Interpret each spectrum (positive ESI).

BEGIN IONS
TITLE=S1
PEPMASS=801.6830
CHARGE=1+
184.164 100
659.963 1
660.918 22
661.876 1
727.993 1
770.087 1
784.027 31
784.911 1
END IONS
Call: Best ion formula, uncertain: C46H94N2O6P+. This scan alone may not settle the call. Much of the strong signal is not assigned to this ion. It comes off at 63.3 min.

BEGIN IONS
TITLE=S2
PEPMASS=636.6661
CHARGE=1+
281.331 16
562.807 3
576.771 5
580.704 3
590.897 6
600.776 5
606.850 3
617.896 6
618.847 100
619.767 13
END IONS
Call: Reads as inorganic or metal-containing ion. It comes off at 63.7 min.

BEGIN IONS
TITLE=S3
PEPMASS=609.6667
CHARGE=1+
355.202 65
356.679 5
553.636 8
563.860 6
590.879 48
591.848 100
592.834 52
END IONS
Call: Reads as inorganic or metal-containing ion. It comes off at 63.7 min.

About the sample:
Sample origin: Homo sapiens
Acquired on: LTQ Orbitrap Velos
Sample: method: lipidomics LC-MS/MS positive mode, HSS T3 column, LTQ Orbitrap Velos; material: primary human airway epithelial cells; treatment: icMERS-CoV infection; time: 12 h
Data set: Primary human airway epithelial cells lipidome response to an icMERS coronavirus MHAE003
